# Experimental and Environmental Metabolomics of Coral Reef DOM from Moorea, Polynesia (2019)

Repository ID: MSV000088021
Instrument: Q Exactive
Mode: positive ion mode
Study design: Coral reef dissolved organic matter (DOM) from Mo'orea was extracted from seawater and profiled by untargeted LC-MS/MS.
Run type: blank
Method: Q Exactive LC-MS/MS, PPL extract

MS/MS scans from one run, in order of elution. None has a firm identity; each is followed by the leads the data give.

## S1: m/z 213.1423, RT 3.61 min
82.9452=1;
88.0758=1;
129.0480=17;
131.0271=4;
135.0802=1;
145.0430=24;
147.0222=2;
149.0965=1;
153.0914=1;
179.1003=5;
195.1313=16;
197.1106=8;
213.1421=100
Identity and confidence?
Precursor loses H2O to 195.1313.

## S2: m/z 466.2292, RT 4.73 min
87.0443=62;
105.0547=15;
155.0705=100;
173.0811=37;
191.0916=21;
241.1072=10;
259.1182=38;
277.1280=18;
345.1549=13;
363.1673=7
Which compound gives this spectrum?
Likely CC(O)CC(=O)OC(C)CC(=O)OC(C)CC(=O)OC(C)CC(=O)OC(C)CC(=O)O (C20H32O11, [M+NH4]+). Confidence 0.74.
Peak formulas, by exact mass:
  87.0443 = C4H7O2+
  105.0547 = C4H9O3+
  155.0705 = C8H11O3+
  173.0811 = C8H13O4+
  191.0916 = C8H15O5+
  241.1072 = C12H17O5+
  259.1182 = C12H19O6+
  277.1280 = C12H21O7+
  345.1549 = C16H25O8+
Chance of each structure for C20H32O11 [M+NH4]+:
  CC(O)CC(=O)OC(C)CC(=O)OC(C)CC(=O)OC(C)CC(=O)OC(C)CC(=O)O: 74%
  other: 26%

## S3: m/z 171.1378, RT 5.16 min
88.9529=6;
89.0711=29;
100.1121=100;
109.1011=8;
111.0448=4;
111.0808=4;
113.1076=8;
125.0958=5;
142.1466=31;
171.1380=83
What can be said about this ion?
Ion C10H19O2+, likely [M+H]+ of C10H18O2; structure open. Some main peaks are unassigned, so the spectrum may be mixed.

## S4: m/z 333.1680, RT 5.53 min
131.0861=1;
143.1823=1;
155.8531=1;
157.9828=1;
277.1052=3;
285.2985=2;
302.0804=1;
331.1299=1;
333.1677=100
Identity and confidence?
Tentative composition C17H26NaO5+.

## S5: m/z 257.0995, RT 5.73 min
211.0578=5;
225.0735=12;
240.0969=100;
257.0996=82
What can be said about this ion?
Ion C16H17OS+, likely [M+H]+ of C16H16OS; structure open. Confidence 0.90.
Peak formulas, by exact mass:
  211.0578 = C14H11S+ (C2H6O lost)
  225.0735 = C15H13S+ (CH4O lost)
  240.0969 = C16H16S+•
  257.0996 = C16H17OS+ precursor
Chance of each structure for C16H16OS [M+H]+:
  3-ethyl-8-methyl-6H-benzo[c]thiochromene 5-oxide, CCc1ccc2c(c1)S(=O)Cc1cc(C)ccc1-2: 4%
  2,9,9-trimethylthioxanthene 10-oxide, Cc1ccc2c(c1)C(C)(C)c1ccccc1S2=O: 3%
  CCc1ccc2c(c1)S(=O)c1cc(CC)ccc1-2 (in silico): 3%
  other: 90%

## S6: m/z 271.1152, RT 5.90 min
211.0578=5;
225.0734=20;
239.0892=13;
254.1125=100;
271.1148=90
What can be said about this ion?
Precursor loses CH4O to 239.0892, C2H6O to 225.0734. Formula candidates: C17H19OS+, score 0.65; C11H20NaO6+, score 0.14. Under C17H19OS+: peaks explained: 239.0892 C16H15S+, 225.0734 C15H13S+, 211.0578 C14H11S+.

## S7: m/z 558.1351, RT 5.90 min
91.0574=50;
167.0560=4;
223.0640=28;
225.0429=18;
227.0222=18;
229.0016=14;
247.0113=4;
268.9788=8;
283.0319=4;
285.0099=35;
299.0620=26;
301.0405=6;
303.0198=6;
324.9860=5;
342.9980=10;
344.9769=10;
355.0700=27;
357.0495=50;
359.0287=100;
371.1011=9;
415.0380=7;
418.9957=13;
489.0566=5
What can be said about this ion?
Likely siloxane background ion. Confidence 0.95.

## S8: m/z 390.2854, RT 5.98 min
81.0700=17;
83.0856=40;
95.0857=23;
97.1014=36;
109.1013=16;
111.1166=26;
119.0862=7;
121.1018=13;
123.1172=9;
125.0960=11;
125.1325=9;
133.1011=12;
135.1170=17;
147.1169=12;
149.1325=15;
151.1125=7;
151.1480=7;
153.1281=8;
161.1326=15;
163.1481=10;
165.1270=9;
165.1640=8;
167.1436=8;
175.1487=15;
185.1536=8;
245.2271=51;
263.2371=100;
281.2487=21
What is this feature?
Ion C20H40NO6+, likely [M+NH4]+ of C20H36O6; structure open. Confidence 0.85.
Peak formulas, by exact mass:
  81.0700 = C6H9+
  83.0856 = C6H11+
  95.0857 = C7H11+
  97.1014 = C7H13+
  109.1013 = C8H13+
  111.1166 = C8H15+
  119.0862 = C9H11+
  121.1018 = C9H13+
  123.1172 = C9H15+
  125.0960 = C8H13O+
  125.1325 = C9H17+
  133.1011 = C10H13+
  135.1170 = C10H15+
  147.1169 = C11H15+
  149.1325 = C11H17+
  151.1125 = C10H15O+
  151.1480 = C11H19+
  153.1281 = C10H17O+
  161.1326 = C12H17+
  163.1481 = C12H19+
  165.1270 = C11H17O+
  165.1640 = C12H21+
  167.1436 = C11H19O+
  175.1487 = C13H19+
  185.1536 = C11H21O2+
  245.2271 = C18H29+
  263.2371 = C18H31O+
  281.2487 = C18H33O2+

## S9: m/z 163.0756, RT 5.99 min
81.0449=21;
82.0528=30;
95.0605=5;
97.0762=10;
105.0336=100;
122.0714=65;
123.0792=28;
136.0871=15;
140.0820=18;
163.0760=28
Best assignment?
The ion is C10H11O2+.

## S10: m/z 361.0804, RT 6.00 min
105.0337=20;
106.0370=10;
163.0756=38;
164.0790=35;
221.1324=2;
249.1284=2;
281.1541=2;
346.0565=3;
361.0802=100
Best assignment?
Formula candidates: C13H18N2O8P+, score 0.35.

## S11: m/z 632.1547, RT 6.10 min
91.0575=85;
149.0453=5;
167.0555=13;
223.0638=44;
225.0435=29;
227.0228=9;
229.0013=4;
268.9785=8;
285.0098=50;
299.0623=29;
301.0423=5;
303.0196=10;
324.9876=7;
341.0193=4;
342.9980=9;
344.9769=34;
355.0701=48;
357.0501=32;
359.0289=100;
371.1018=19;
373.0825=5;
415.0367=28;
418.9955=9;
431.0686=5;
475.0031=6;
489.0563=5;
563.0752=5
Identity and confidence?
Likely siloxane background ion. Confidence 0.95.

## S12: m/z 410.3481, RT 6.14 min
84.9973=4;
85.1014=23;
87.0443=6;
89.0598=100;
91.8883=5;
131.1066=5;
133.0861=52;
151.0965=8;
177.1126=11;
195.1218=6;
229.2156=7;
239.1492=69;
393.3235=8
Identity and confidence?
Tentatively 2-[2-[2-[2-(2-undecoxyethoxy)ethoxy]ethoxy]ethoxy]ethanol, CCCCCCCCCCCOCCOCCOCCOCCOCCO or a related isomer (C21H44O6, [M+NH4]+). Confidence 0.65.
Peak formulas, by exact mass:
  85.1014 = C6H13+
  87.0443 = C4H7O2+
  131.1066 = C7H15O2+
  151.0965 = C6H15O4+
  195.1218 = C8H19O5+
  239.1492 = C10H23O6+
  393.3235 = C21H45O6+ (NH3 lost)
Chance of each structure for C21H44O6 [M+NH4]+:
  2-[2-[2-[2-(2-undecoxyethoxy)ethoxy]ethoxy]ethoxy]ethanol, CCCCCCCCCCCOCCOCCOCCOCCOCCO: 65%
  CC(C)CCCCCCCCOCCOCCOCCOCCOCCO: 5%
  other: 30%

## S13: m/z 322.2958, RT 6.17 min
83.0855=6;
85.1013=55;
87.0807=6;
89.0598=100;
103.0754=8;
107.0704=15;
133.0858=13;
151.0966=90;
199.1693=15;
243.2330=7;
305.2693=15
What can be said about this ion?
Tentatively 2-[2-(2-undecoxyethoxy)ethoxy]ethanol, CCCCCCCCCCCOCCOCCOCCO or a related isomer (C17H36O4, [M+NH4]+). Confidence 0.68.
Peak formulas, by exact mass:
  83.0855 = C6H11+
  85.1013 = C6H13+
  87.0807 = C5H11O+
  103.0754 = C5H11O2+
  107.0704 = C4H11O3+
  151.0966 = C6H15O4+
  243.2330 = C15H31O2+ (C2H9NO2 lost)
  305.2693 = C17H37O4+ (NH3 lost)
Chance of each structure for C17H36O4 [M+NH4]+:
  2-[2-(2-undecoxyethoxy)ethoxy]ethanol, CCCCCCCCCCCOCCOCCOCCO: 68%
  2-[2-[2-(9-methyldecoxy)ethoxy]ethoxy]ethanol, CC(C)CCCCCCCCOCCOCCOCCO: 7%
  other: 25%

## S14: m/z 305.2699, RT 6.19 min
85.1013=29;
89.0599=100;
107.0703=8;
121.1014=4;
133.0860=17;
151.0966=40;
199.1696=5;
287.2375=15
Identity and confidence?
[M+H]+ of C17H36O4; probably 2-[2-(2-undecoxyethoxy)ethoxy]ethanol, CCCCCCCCCCCOCCOCCOCCO or a near isomer. Confidence 0.71.
Peak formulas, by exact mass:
  85.1013 = C6H13+
  107.0703 = C4H11O3+
  121.1014 = C9H13+
  151.0966 = C6H15O4+
Chance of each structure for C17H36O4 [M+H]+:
  2-[2-(2-undecoxyethoxy)ethoxy]ethanol, CCCCCCCCCCCOCCOCCOCCO: 71%
  2-[2-[2-(8-methyldecoxy)ethoxy]ethoxy]ethanol, CCC(C)CCCCCCCOCCOCCOCCO: 3%
  other: 26%

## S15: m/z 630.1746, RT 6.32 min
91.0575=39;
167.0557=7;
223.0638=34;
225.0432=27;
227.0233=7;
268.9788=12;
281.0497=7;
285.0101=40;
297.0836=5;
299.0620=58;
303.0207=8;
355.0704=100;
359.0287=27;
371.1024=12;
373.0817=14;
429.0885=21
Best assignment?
Likely siloxane background ion. Confidence 0.95.

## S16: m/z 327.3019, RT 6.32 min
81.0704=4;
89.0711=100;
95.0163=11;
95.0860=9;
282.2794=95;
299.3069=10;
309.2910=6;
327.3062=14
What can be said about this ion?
Ion C19H39N2O2+, likely [M+H]+ of C19H38N2O2; structure open. Confidence 0.75.
Peak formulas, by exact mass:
  81.0704 = C6H9+
  89.0711 = C3H9N2O+
  95.0860 = C7H11+
  282.2794 = C18H36NO+ (CH3NO lost)
  299.3069 = C18H39N2O+ (CO lost)
  309.2910 = C19H37N2O+ (H2O lost)

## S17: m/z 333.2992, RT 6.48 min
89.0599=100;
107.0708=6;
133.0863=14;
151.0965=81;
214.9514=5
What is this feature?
Tentatively 2-[2-(2-tridecoxyethoxy)ethoxy]ethanol, CCCCCCCCCCCCCOCCOCCOCCO or a related isomer (C19H40O4, [M+H]+). Likely class: Organooxygen compounds. Confidence 0.70.
Peak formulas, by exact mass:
  107.0708 = C4H11O3+
  151.0965 = C6H15O4+
Chance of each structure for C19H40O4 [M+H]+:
  2-[2-(2-tridecoxyethoxy)ethoxy]ethanol, CCCCCCCCCCCCCOCCOCCOCCO: 70%
  other: 30%

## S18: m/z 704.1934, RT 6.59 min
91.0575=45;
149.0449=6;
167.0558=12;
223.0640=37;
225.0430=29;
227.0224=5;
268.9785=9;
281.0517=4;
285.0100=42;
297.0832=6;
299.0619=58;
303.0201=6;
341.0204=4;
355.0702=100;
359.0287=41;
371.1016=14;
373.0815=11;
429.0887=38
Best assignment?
Likely siloxane background ion. Confidence 0.95.

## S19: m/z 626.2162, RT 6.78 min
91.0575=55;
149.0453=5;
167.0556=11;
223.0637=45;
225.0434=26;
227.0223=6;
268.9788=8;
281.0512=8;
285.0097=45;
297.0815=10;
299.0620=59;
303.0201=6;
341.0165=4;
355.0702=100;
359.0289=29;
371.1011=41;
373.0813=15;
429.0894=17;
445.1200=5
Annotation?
Likely siloxane background ion. Confidence 0.95.
